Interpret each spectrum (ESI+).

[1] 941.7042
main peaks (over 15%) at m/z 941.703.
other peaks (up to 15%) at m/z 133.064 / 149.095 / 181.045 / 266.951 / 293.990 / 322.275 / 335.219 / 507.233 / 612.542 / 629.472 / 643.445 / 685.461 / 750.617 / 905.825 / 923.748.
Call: Ion C55H98NaO10+, likely [M+Na]+ of C55H98O10; structure open. RT = 21.0 min.
Peaks:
133.064: C9H9O+
685.461: C39H66NaO8+
941.703: C55H98NaO10+ (precursor)

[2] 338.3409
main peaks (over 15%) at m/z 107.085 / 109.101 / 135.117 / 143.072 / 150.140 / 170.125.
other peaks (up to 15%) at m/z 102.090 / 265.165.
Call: Tentative composition C22H44NO+. RT = 21.1 min.
Peaks:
107.085: C8H11+
109.101: C8H13+
135.117: C10H15+

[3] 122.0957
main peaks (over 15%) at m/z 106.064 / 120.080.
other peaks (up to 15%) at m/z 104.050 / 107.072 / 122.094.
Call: Tentatively N,N-Dimethylaniline, CN(C)c1ccccc1 (C8H11N, [M+H]+). Class: Pyridines and derivatives. RT = 21.1 min.
Ranked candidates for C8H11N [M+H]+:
57% N,N-Dimethylaniline, CN(C)c1ccccc1
5% 2,4,6-Trimethylpyridine, Cc1cc(C)nc(C)c1
38% not listed
Peaks:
106.064: C7H8N+ loss of CH4
107.072: C7H9N+•

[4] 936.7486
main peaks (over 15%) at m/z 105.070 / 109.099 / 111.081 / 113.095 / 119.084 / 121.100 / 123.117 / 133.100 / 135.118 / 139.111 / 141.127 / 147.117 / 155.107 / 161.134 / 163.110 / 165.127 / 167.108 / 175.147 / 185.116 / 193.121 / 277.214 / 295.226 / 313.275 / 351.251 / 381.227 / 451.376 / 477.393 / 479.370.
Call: Tentative composition C55H102NO10+. Class: Glycerolipids. RT = 21.2 min.
Peaks:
105.070: C8H9+
111.081: C7H11O+
113.095: C7H13O+
123.117: C9H15+
139.111: C9H15O+
141.127: C9H17O+
147.117: C11H15+
163.110: C11H15O+
165.127: C11H17O+
175.147: C13H19+
185.116: C10H17O3+
193.121: C12H17O2+
295.226: C18H31O3+
313.275: C22H35N+•
351.251: C21H35O4+
381.227: C21H33O6+
451.376: C28H51O4+
477.393: C30H53O4+
479.370: C29H51O5+

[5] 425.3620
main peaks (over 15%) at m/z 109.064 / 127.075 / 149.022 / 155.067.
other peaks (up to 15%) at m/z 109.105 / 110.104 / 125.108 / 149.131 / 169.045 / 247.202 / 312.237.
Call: Tentatively DINCH, CC(C)CCCCCCOC(=O)C1CCCCC1C(=O)OCCCCCCC(C)C (C26H48O4, [M+H]+). This scan alone may not settle the call. RT = 21.6 min.
Ranked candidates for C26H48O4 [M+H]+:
56% DINCH, CC(C)CCCCCCOC(=O)C1CCCCC1C(=O)OCCCCCCC(C)C
6% dinonyl cyclohexane-1,2-dicarboxylate, CCCCCCCCCOC(=O)C1CCCCC1C(=O)OCCCCCCCCC
38% not listed
Peaks:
109.064: C7H9O+
127.075: C7H11O2+
149.131: C11H17+

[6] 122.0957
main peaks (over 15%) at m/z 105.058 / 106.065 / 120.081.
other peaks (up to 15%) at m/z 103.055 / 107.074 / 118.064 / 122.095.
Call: Tentatively N,N-Dimethylaniline, CN(C)c1ccccc1 (C8H11N, [M+H]+). RT = 22.2 min.
Ranked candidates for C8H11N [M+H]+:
56% N,N-Dimethylaniline, CN(C)c1ccccc1
5% 2,4,6-Trimethylpyridine, Cc1cc(C)nc(C)c1
39% not listed
Peaks:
106.065: C7H8N+ loss of CH4
122.095: C8H12N+ (precursor)

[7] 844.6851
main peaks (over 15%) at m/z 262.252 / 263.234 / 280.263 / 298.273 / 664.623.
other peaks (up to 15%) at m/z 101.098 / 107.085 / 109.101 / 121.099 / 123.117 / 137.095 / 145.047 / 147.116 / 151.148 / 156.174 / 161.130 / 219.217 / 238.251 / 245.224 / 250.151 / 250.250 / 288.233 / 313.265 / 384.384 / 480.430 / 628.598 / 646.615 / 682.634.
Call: Ion C48H94NO10+, likely [M+H]+ of C48H93NO10; structure open. RT = 22.7 min.
Peaks:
107.085: C8H11+
109.101: C8H13+
123.117: C9H15+
147.116: C11H15+
151.148: C11H19+
156.174: C10H22N+
245.224: C18H29+
262.252: C18H32N+
280.263: C18H34NO+
298.273: C18H36NO2+
384.384: C24H50NO2+
664.623: C42H82NO4+ loss of C6H12O6
682.634: C42H84NO5+ loss of C6H10O5

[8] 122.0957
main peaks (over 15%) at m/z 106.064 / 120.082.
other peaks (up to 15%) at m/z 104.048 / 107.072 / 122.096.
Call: Tentatively N,N-Dimethylaniline, CN(C)c1ccccc1 (C8H11N, [M+H]+). Class: Pyridines and derivatives. RT = 23.2 min.
Ranked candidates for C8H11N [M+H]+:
58% N,N-Dimethylaniline, CN(C)c1ccccc1
5% 2,4,6-Trimethylpyridine, Cc1cc(C)nc(C)c1
37% not listed
Peaks:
106.064: C7H8N+ loss of CH4
107.072: C7H9N+•
122.096: C8H12N+ (precursor)

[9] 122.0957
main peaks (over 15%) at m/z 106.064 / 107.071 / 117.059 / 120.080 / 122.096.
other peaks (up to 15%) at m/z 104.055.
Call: Tentatively N,N-Dimethylaniline, CN(C)c1ccccc1 (C8H11N, [M+H]+). RT = 23.6 min

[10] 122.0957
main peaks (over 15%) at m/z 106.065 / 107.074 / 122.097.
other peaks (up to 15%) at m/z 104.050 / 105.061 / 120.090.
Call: Tentatively N,N-Dimethylaniline, CN(C)c1ccccc1 (C8H11N, [M+H]+). This scan alone may not settle the call. RT = 24.3 min.
Ranked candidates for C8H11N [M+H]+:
55% N,N-Dimethylaniline, CN(C)c1ccccc1
5% 2,4,6-Trimethylpyridine, Cc1cc(C)nc(C)c1
40% not listed
Peaks:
106.065: C7H8N+ loss of CH4

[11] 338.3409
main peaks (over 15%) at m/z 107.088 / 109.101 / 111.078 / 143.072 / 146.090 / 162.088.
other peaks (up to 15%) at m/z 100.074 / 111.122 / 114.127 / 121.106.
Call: Small ions: 114.127 C7H16N+, 109.101 C8H13+. RT = 24.4 min

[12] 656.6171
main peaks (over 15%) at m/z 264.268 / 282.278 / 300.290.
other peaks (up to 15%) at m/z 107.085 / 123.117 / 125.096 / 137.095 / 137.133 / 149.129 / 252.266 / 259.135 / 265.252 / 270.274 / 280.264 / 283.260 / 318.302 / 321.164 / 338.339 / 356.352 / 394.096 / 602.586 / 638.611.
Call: Tentatively the lipid Cer 40:0;O4 (C40H81NO5, [M+H]+). RT = 24.7 min.
Peaks:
107.085: C8H11+
125.096: C8H13O+
252.266: C17H34N+
264.268: C18H34N+
265.252: C18H33O+
280.264: C18H34NO+
282.278: C18H36NO+
300.290: C18H38NO2+
338.339: C22H44NO+
356.352: C22H46NO2+
602.586: C40H76NO2+ loss of 3 H2O

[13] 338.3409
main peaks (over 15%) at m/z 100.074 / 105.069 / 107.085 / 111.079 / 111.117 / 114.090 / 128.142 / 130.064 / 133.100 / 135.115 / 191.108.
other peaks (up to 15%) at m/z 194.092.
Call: Small ions: 130.064 C9H8N+, 128.142 C8H18N+, 111.117 C8H15+, 107.085 C8H11+, 105.069 C8H9+. Often a marker: 130.064 (indole methylene); isomers are possible. RT = 25.1 min

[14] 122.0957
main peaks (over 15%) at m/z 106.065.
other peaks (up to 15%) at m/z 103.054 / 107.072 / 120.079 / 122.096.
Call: Tentatively N,N-Dimethylaniline, CN(C)c1ccccc1 (C8H11N, [M+H]+). Class: Pyridines and derivatives. RT = 25.1 min.
Ranked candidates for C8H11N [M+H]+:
57% N,N-Dimethylaniline, CN(C)c1ccccc1
5% 2,4,6-Trimethylpyridine, Cc1cc(C)nc(C)c1
38% not listed
Peaks:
106.065: C7H8N+ loss of CH4
107.072: C7H9N+•
122.096: C8H12N+ (precursor)

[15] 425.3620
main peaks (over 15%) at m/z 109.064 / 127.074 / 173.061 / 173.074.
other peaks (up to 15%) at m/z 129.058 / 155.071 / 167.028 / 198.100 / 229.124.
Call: Tentative composition C26H49O4+. This scan alone may not settle the call. RT = 25.2 min.
Ranked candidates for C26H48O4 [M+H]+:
30% DINCH, CC(C)CCCCCCOC(=O)C1CCCCC1C(=O)OCCCCCCC(C)C
70% not listed
Peaks:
109.064: C7H9O+
127.074: C7H11O2+

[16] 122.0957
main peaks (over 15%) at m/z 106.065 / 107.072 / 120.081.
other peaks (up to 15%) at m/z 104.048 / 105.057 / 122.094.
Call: Tentatively N,N-Dimethylaniline, CN(C)c1ccccc1 (C8H11N, [M+H]+). RT = 25.7 min.
Ranked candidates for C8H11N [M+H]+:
58% N,N-Dimethylaniline, CN(C)c1ccccc1
5% 2,4,6-Trimethylpyridine, Cc1cc(C)nc(C)c1
37% not listed
Peaks:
106.065: C7H8N+ loss of CH4
107.072: C7H9N+•

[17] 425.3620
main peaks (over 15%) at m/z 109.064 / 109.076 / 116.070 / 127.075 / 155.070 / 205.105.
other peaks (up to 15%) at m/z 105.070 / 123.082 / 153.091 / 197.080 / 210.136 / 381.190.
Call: [M+H]+ of C26H48O4; probably DINCH, CC(C)CCCCCCOC(=O)C1CCCCC1C(=O)OCCCCCCC(C)C or a near isomer. RT = 25.8 min.
Ranked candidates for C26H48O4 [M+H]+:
37% DINCH, CC(C)CCCCCCOC(=O)C1CCCCC1C(=O)OCCCCCCC(C)C
3% bis(2,6-dimethylheptyl) cyclohexane-1,2-dicarboxylate, CC(C)CCCC(C)COC(=O)C1CCCCC1C(=O)OCC(C)CCCC(C)C
60% not listed
Peaks:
105.070: C8H9+
109.064: C7H9O+
127.075: C7H11O2+
153.091: C9H13O2+
155.070: C8H11O3+

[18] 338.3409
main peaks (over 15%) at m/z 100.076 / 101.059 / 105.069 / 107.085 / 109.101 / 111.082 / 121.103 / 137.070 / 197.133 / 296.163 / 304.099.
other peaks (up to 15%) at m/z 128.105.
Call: Ion C22H44NO+, likely [M+H]+ of C22H43NO; structure open. RT = 25.8 min

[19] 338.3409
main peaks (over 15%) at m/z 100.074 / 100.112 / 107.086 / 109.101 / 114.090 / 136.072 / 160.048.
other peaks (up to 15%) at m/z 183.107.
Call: Tentative composition C22H44NO+. RT = 26.3 min.
Peaks:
100.112: C6H14N+
107.086: C8H11+
109.101: C8H13+

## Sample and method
Organism: Oldenlandia diffusa
Instrument: 6545 Q-TOF LC/MS
Preparation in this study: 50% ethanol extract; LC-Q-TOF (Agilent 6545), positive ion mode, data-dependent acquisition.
Sample: extract: 50% ethanol; material: herbal medicine (traditional Chinese medicine) extract
Data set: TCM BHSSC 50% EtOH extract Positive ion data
Keywords: TCM, 50% EtOH extract
Repository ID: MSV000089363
